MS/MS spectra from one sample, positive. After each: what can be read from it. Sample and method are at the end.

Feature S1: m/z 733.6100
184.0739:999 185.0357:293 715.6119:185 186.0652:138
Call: Ranked ion formulas (unconfirmed): C42H86O7P+ (82% of fragment height). RT 1229 s.

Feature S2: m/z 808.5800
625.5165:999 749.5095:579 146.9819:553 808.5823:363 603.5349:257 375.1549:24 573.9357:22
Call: Tentative composition C44H84NNaO8P+. Likely class: Glycerophospholipids. Estimated probability 0.64. RT 1259 s.
Assigned peaks: 808.5823 C44H84NNaO8P+ (precursor); 749.5095 C41H75NaO8P+ (C3H9N lost); 146.9819 C2H5NaO4P+

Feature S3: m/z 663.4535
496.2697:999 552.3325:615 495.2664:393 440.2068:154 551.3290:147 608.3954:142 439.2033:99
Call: Likely Tris(2,4-di-tert-butylphenyl)phosphate, CC(C)(C)c1ccc(OP(=O)(Oc2ccc(C(C)(C)C)cc2C(C)(C)C)Oc2ccc(C(C)(C)C)cc2C(C)(C)C)c(C(C)(C)C)c1 (C42H63O4P, [M+H]+). RT 1274 s.

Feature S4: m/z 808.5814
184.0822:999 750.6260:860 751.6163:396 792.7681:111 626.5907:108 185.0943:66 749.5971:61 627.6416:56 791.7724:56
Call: Tentative composition C44H84NNaO8P+. This scan alone may not settle the call. Much of the strong signal is not assigned to this ion. RT 1274 s.

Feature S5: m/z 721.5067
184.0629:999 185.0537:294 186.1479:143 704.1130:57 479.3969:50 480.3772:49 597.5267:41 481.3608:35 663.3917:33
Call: Tentative composition C38H73O12+. This scan alone may not settle the call. Much of the strong signal is not assigned to this ion. RT 1282 s.

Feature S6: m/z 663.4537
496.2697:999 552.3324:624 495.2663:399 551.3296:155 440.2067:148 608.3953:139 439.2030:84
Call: Likely Tris(2,4-di-tert-butylphenyl)phosphate, CC(C)(C)c1ccc(OP(=O)(Oc2ccc(C(C)(C)C)cc2C(C)(C)C)Oc2ccc(C(C)(C)C)cc2C(C)(C)C)c(C(C)(C)C)c1 (C42H63O4P, [M+H]+). RT 1282 s.

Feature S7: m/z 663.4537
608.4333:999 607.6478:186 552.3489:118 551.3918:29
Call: Likely Tris(2,4-di-tert-butylphenyl)phosphate, CC(C)(C)c1ccc(OP(=O)(Oc2ccc(C(C)(C)C)cc2C(C)(C)C)Oc2ccc(C(C)(C)C)cc2C(C)(C)C)c(C(C)(C)C)c1 (C42H63O4P, [M+H]+). Likely class: Organic phosphoric acids and derivatives. This scan alone may not settle the call. Estimated probability 0.77. RT 1282 s.
Possible structures for C42H63O4P [M+H]+ (probability): Tris(2,4-di-tert-butylphenyl)phosphate, CC(C)(C)c1ccc(OP(=O)(Oc2ccc(C(C)(C)C)cc2C(C)(C)C)Oc2ccc(C(C)(C)C)cc2C(C)(C)C)c(C(C)(C)C)c1, p=77%; none of these, p=23%
Assigned peaks: 608.4333 C39H61O3P+•

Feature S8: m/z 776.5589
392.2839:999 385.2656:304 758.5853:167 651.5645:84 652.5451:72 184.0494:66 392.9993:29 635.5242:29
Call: Tentative composition C45H79NO7P+. This scan alone may not settle the call. Estimated probability 0.82. RT 1294 s.
Assigned peaks: 652.5451 C39H75NO4P+

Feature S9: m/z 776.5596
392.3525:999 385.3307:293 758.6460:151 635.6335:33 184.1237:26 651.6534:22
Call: Tentative composition C45H79NO7P+. Estimated probability 0.60. RT 1303 s.
Assigned peaks: 392.3525 C25H46NO2+; 385.3307 C23H45O4+

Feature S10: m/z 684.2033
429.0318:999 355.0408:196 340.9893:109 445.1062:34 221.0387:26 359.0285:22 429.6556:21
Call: Reads as siloxane background ion. This scan alone may not settle the call. Estimated probability 0.93. RT 1308 s.

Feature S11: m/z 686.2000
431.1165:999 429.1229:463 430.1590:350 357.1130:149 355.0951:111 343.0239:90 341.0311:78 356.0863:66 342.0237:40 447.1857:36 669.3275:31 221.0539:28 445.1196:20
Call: Reads as siloxane background ion. This scan alone may not settle the call. Estimated probability 0.93. RT 1308 s.

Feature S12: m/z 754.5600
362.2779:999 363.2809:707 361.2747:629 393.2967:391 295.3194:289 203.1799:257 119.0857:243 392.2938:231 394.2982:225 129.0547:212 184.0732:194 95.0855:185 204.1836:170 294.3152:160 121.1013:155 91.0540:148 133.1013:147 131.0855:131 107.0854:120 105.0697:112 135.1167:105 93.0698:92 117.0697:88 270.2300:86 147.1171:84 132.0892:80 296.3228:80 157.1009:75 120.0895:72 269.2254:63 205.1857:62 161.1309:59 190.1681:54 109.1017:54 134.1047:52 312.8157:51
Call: Low-mass fragments fit 157.1009 C12H13+, 147.1171 C11H15+, 135.1167 C10H15+, 133.1013 C10H13+, 131.0855 C10H11+, 129.0547 C6H9O3+, 121.1013 C9H13+, 119.0857 C9H11+, 117.0697 C9H9+, 109.1017 C8H13+, 107.0854 C8H11+, 105.0697 C8H9+, 95.0855 C7H11+, 93.0698 C7H9+, 91.0540 C7H7+. RT 1319 s.

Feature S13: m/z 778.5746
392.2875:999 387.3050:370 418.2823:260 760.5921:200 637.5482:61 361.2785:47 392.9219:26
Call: Tentative composition C45H81NO7P+. This scan alone may not settle the call. RT 1323 s.

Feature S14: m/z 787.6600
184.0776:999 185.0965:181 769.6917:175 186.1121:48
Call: Tentative composition C45H90N2O6P+. What was isolated is the M+2 isotope of that ion. RT 1337 s.

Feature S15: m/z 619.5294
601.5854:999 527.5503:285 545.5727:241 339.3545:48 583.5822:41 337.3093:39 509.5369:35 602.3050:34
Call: Reads as inorganic or metal-containing ion. Estimated probability 0.80. RT 1357 s.

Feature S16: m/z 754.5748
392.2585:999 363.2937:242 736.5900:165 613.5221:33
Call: Tentative composition C43H81NO7P+. Estimated probability 0.74. RT 1359 s.
Assigned peaks: 392.2585 C26H34NO2+; 363.2937 C26H37N+•

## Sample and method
Mass spectrometer: LTQ Velos ETD
Run type: pooled QC
Method: LC-MS/MS lipidomics positive mode
Title: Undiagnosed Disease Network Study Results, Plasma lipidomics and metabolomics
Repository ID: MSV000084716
